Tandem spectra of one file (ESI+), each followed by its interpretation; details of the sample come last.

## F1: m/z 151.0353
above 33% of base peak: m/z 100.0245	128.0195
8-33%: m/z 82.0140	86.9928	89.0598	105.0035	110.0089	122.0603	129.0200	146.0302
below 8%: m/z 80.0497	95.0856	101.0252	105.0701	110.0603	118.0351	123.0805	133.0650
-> Likely magnesium adduct ion: MgC5H7N2O2+. Estimated probability 0.79. Retention 1.4 min.

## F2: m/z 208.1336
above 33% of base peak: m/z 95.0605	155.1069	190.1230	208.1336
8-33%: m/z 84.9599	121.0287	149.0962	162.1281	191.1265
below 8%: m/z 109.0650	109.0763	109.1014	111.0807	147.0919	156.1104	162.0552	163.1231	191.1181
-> Ion formula probably C12H18NO2+. Estimated probability 0.82. Retention 1.4 min.
Assigned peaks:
  109.0650 C7H9O+ loss of C5H9NO
  109.1014 C8H13+ loss of C4H5NO2
  111.0807 C7H11O+ loss of C5H7NO
  121.0287 C7H5O2+ loss of C5H13N
  149.0962 C10H13O+ loss of C2H5NO
  155.1069 C9H15O2+ loss of C3H3N
  162.1281 C11H16N+ loss of CH2O2
  190.1230 C12H16NO+ loss of H2O
  208.1336 C12H18NO2+ precursor

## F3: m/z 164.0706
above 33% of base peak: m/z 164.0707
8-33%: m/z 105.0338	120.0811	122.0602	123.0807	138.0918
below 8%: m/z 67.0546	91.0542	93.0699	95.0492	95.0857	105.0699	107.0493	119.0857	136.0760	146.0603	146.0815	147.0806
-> Likely formula C9H9NO2 ([M+H]+, ion C9H10NO2+). Estimated probability 0.84. Retention 1.4 min.
Assigned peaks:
  67.0546 C5H7+ loss of C4H3NO2
  91.0542 C7H7+ loss of C2H3NO2
  93.0699 C7H9+ loss of C2HNO2
  95.0492 C6H7O+ loss of C3H3NO
  105.0338 C7H5O+ loss of C2H5NO
  105.0699 C8H9+ loss of CHNO2
  107.0493 C7H7O+ loss of C2H3NO
  120.0811 C8H10N+ loss of CO2
  122.0602 C7H8NO+ loss of C2H2O
  136.0760 C8H10NO+ loss of CO
  146.0603 C9H8NO+ loss of H2O
  164.0707 C9H10NO2+ precursor

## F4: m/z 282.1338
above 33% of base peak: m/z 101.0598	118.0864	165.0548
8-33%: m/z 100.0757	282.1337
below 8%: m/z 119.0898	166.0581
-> Ion formula probably C14H20NO5+. Estimated probability 0.64. Retention 1.4 min.
Assigned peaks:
  100.0757 C5H10NO+ loss of C9H10O4
  101.0598 C5H9O2+ loss of C9H11NO3
  118.0864 C5H12NO2+ loss of C9H8O3
  165.0548 C9H9O3+ loss of C5H11NO2
  282.1337 C14H20NO5+ precursor

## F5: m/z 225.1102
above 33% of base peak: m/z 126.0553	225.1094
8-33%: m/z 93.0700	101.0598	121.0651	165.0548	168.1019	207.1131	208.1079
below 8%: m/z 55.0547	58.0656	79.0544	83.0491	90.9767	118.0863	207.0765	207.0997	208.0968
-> Likely formula C10H18O4 ([M+Na]+, ion C10H18NaO4+). Retention 1.4 min.

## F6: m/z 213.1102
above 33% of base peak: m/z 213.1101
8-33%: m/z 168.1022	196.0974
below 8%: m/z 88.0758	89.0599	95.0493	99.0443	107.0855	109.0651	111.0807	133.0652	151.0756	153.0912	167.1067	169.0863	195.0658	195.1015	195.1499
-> Ion formula probably C9H18NaO4+. Another ion of the same compound would help confirm this. Retention 1.4 min.

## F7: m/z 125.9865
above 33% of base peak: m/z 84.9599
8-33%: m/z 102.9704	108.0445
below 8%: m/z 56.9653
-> Likely calcium adduct ion: CaC3H4NO2+. Estimated probability 0.65. Retention 1.4 min.

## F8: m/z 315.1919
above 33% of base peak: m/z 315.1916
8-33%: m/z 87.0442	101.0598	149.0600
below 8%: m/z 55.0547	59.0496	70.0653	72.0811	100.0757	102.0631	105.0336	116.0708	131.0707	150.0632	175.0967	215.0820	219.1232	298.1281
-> Ion formula probably C15H27N2O5+. Estimated probability 0.53. Retention 1.4 min.
Assigned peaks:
  55.0547 C4H7+
  59.0496 C3H7O+
  70.0653 C4H8N+
  72.0811 C4H10N+
  87.0442 C4H7O2+
  100.0757 C5H10NO+
  101.0598 C5H9O2+
  105.0336 C7H5O+
  116.0708 C5H10NO2+ loss of C10H17NO3
  131.0707 C6H11O3+ loss of C9H16N2O2
  149.0600 C9H9O2+ loss of C6H18N2O3
  175.0967 C8H15O4+ loss of C7H12N2O
  219.1232 C10H19O5+ loss of C5H8N2
  315.1916 C15H27N2O5+ precursor

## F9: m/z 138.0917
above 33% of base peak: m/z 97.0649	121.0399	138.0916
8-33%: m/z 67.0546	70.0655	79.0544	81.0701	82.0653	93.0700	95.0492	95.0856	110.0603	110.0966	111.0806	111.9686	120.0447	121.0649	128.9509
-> Ion formula probably C8H12NO+. Estimated probability 0.78. Retention 1.4 min.
Assigned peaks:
  67.0546 C5H7+ loss of C3H5NO
  70.0655 C4H8N+ loss of C4H4O
  79.0544 C6H7+ loss of C2H5NO
  81.0701 C6H9+ loss of C2H3NO
  82.0653 C5H8N+ loss of C3H4O
  93.0700 C7H9+ loss of CH3NO
  95.0492 C6H7O+ loss of C2H5N
  95.0856 C7H11+ loss of HNCO
  97.0649 C6H9O+ loss of C2H3N
  110.0603 C6H8NO+ loss of C2H4
  110.0966 C7H12N+ loss of CO
  111.0806 C7H11O+ loss of HCN
  121.0649 C8H9O+ loss of NH3
  138.0916 C8H12NO+ precursor

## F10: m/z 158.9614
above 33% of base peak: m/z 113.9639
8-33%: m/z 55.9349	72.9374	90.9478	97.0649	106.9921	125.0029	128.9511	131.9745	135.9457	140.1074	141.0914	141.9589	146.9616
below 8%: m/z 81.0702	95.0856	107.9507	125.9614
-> Reads as inorganic or metal-containing ion. Estimated probability 0.80. Retention 1.4 min.

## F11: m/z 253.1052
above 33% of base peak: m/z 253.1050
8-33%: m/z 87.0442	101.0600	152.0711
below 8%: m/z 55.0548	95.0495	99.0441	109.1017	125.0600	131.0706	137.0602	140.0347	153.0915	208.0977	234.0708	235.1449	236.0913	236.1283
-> Low-mass fragments fit 153.0915 C9H13O2+, 131.0706 C6H11O3+, 125.0600 C7H9O2+, 109.1017 C8H13+, 101.0600 C5H9O2+, 99.0441 C5H7O2+, 95.0495 C6H7O+, 87.0442 C4H7O2+, 55.0548 C4H7+. No confident formula. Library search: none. Retention 1.5 min.

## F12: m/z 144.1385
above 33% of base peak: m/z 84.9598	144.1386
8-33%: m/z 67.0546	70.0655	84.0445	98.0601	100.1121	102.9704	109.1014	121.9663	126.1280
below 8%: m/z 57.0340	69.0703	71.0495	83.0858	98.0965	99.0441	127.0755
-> Likely formula C8H17NO ([M+H]+, ion C8H18NO+). Retention 1.5 min.

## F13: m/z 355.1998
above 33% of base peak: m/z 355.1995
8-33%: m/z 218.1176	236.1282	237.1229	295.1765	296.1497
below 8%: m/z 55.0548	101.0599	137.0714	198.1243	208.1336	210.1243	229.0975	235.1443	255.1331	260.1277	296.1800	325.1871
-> Low-mass fragments fit 137.0714 C7H9N2O+, 101.0599 C5H9O2+, 55.0548 C4H7+. No confident formula. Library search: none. Retention 1.5 min.

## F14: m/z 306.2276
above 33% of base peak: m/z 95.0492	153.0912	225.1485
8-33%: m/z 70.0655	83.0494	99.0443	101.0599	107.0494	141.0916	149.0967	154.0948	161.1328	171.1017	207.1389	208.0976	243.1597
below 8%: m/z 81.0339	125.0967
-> Ion formula probably C15H32NO5+. Estimated probability 0.69. Retention 1.5 min.
Assigned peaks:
  81.0339 C5H5O+
  83.0494 C5H7O+
  95.0492 C6H7O+
  99.0443 C5H7O2+
  101.0599 C5H9O2+
  107.0494 C7H7O+ loss of C8H25NO4
  125.0967 C8H13O+ loss of C7H19NO4
  141.0916 C8H13O2+ loss of C7H19NO3
  149.0967 C10H13O+ loss of C5H19NO4
  153.0912 C9H13O2+ loss of C6H19NO3
  161.1328 C12H17+ loss of C3H15NO5
  207.1389 C13H19O2+ loss of C2H13NO3
  225.1485 C13H21O3+ loss of C2H11NO2
  243.1597 C13H23O4+ loss of C2H9NO

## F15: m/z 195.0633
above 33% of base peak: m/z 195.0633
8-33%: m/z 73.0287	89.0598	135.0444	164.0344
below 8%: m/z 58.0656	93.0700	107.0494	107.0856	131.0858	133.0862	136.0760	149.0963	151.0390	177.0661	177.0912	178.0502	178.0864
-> Low-mass fragments fit 93.0700 C7H9+, 89.0598 C4H9O2+, 73.0287 C3H5O2+, 58.0656 C3H8N+. Possible markers: 89.0598 (polyethylene glycol unit). No confident formula. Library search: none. Retention 1.5 min.

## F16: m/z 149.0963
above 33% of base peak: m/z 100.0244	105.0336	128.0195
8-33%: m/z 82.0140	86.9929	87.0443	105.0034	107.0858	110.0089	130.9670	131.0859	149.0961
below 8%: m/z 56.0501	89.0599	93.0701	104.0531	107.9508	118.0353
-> Ion formula probably C10H13O+. Some main peaks are unassigned, so the spectrum may be mixed. Retention 1.6 min.

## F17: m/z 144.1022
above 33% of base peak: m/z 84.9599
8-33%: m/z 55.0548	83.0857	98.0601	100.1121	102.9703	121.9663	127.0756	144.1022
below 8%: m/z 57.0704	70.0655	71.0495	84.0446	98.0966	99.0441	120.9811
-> Ion formula probably C7H14NO2+. Some main peaks are unassigned, so the spectrum may be mixed. Retention 1.6 min.

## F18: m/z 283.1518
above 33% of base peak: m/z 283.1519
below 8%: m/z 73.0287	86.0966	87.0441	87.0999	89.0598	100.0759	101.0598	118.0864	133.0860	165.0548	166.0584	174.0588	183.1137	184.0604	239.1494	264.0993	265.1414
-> Precursor loses H2O to 265.1414. Low-mass fragments fit 133.0860 C6H13O3+, 118.0864 C5H12NO2+, 101.0598 C5H9O2+, 100.0759 C5H10NO+, 89.0598 C4H9O2+, 87.0441 C4H7O2+, 86.0966 C5H12N+, 73.0287 C3H5O2+. Possible markers: 133.0860 (polyethylene glycol unit), 89.0598 (polyethylene glycol unit), 86.0966 (leucine or isoleucine immonium). No confident formula. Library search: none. Retention 1.6 min.

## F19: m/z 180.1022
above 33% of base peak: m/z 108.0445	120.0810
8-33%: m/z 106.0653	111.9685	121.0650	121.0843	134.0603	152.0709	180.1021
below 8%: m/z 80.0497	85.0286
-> [M+H]+ of C10H13NO2, probably Methyl l-phenylalaninate, COC(=O)C(N)Cc1ccccc1. Likely class: Carboxylic acids and derivatives. Estimated probability 0.90. Retention 1.6 min.
Ranked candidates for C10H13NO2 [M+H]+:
  Methyl l-phenylalaninate, COC(=O)C(N)Cc1ccccc1 0.90
  none of these 0.10
Assigned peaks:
  80.0497 C5H6N+ loss of C5H8O2
  85.0286 C4H5O2+ loss of C6H9N
  106.0653 C7H8N+ loss of C3H6O2
  108.0445 C6H6NO+ loss of C4H8O
  120.0810 C8H10N+ phenylalanine immonium
  121.0650 C8H9O+ loss of C2H5NO
  134.0603 C8H8NO+ loss of C2H6O
  152.0709 C8H10NO2+ loss of C2H4
  180.1021 C10H14NO2+ precursor

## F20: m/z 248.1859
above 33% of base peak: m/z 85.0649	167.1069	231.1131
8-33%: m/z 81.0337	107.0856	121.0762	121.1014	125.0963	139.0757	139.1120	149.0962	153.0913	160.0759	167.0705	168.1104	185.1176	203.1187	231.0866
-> Likely formula C12H22O4 ([M+NH4]+, ion C12H26NO4+). This scan alone may not settle the call. Estimated probability 0.87. Retention 1.6 min.
Assigned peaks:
  81.0337 C5H5O+ loss of C7H21NO3
  85.0649 C5H9O+ loss of C7H17NO3
  107.0856 C8H11+ loss of C4H15NO4
  121.1014 C9H13+ loss of C3H13NO4
  125.0963 C8H13O+ loss of C4H13NO3
  139.1120 C9H15O+ loss of C3H11NO3
  149.0962 C10H13O+ loss of C2H13NO3
  153.0913 C9H13O2+ loss of C3H13NO2
  167.1069 C10H15O2+ loss of C2H11NO2
  185.1176 C10H17O3+ loss of C2H9NO

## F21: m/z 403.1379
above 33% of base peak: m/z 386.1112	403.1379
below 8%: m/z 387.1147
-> Likely formula C20H20N4O4 ([M+Na]+, ion C20H20N4NaO4+). Another ion of the same compound would help confirm this. Estimated probability 0.80. Retention 1.6 min.
Assigned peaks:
  386.1112 C20H17N3NaO4+ loss of NH3
  403.1379 C20H20N4NaO4+ precursor

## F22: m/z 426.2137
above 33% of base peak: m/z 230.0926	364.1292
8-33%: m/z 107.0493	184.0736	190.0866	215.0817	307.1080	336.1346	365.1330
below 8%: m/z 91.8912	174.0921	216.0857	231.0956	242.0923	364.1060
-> Likely formula C22H27N5O4 ([M+H]+, ion C22H28N5O4+). Some main peaks are unassigned, so the spectrum may be mixed. Retention 1.6 min.

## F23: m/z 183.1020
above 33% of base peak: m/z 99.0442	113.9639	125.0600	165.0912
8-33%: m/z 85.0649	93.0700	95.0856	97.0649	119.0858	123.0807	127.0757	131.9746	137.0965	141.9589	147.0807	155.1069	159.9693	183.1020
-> Likely formula C10H14O3 ([M+H]+, ion C10H15O3+). Estimated probability 0.85. Retention 1.6 min.
Assigned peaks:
  85.0649 C5H9O+ loss of C5H6O2
  93.0700 C7H9+ loss of C3H6O3
  95.0856 C7H11+ loss of C3H4O3
  97.0649 C6H9O+ loss of C4H6O2
  99.0442 C5H7O2+ loss of C5H8O
  119.0858 C9H11+ loss of CH2O2 + H2O
  123.0807 C8H11O+ loss of C2H4O2
  125.0600 C7H9O2+ loss of C3H6O
  127.0757 C7H11O2+ loss of C3H4O
  137.0965 C9H13O+ loss of CH2O2
  147.0807 C10H11O+ loss of 2 H2O
  155.1069 C9H15O2+ loss of CO
  165.0912 C10H13O2+ loss of H2O
  183.1020 C10H15O3+ precursor

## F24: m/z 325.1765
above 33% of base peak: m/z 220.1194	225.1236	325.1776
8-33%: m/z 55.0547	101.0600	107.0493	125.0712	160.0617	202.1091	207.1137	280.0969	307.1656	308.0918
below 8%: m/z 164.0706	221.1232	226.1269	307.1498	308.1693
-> Ion formula probably C16H25N2O5+. This scan alone may not settle the call. Retention 1.7 min.

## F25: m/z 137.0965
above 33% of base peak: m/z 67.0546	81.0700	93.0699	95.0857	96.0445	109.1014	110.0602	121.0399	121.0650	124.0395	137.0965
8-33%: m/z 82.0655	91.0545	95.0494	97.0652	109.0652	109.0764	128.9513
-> Ion formula probably C9H13O+. Estimated probability 0.80. Retention 1.7 min.
Assigned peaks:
  67.0546 C5H7+ loss of C4H6O
  81.0700 C6H9+ loss of C3H4O
  91.0545 C7H7+ loss of C2H6O
  93.0699 C7H9+ loss of C2H4O
  95.0494 C6H7O+ loss of C3H6
  95.0857 C7H11+ loss of C2H2O
  97.0652 C6H9O+ loss of C3H4
  109.0652 C7H9O+ loss of C2H4
  109.1014 C8H13+ loss of CO
  121.0650 C8H9O+ loss of CH4
  137.0965 C9H13O+ precursor

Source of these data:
Source: Homo sapiens
MS platform: Q Exactive
Study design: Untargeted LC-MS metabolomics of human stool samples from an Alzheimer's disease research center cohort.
Material: stool
Project: U19 Stanford ADRC Samples
